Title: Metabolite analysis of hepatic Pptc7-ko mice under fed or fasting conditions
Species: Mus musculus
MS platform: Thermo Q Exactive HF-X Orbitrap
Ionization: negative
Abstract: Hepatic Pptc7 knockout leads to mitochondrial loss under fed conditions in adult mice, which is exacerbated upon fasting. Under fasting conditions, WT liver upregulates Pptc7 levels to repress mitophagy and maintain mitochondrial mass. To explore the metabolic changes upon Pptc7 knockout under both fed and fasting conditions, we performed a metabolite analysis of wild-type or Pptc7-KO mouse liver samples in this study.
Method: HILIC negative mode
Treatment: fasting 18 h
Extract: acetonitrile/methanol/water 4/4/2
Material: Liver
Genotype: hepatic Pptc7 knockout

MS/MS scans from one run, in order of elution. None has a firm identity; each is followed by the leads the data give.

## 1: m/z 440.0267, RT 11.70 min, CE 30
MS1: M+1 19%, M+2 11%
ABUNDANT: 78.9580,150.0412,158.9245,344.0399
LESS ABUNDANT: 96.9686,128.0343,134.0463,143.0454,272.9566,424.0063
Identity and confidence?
Formula: undetermined. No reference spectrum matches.

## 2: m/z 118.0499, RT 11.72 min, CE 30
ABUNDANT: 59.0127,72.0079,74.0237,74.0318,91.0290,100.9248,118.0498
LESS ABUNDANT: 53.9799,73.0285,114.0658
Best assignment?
Likely formula C4H9NO3 ([M-H]-, ion C4H8NO3-). Confidence 0.87. The spectrum may be mixed.
Ranked candidates for C4H9NO3 [M-H]-: 23% threonine, CC(O)C(N)C(=O)O; 14% O-methylserine, COCC(N)C(=O)O; 5% .gamma.-Amino-.beta.-hydroxybutyric acid, NCC(O)CC(=O)O; 58% something else
Peak assignments: m/z 118.0498 C4H8NO3- precursor; m/z 74.0237 C2H4NO2- (loss of C2H4O); m/z 73.0285 C3H5O2- (loss of CH3NO); m/z 72.0079 C2H2NO2- (loss of C2H6O); m/z 59.0127 C2H3O2- (loss of C2H5NO)

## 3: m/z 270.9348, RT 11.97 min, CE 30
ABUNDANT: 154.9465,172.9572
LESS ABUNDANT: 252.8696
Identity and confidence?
Precursor loses H3PO4 to 172.9572. Ranked ion formulas (unconfirmed): C6H5Cl2N2O4S- 0.27. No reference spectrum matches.
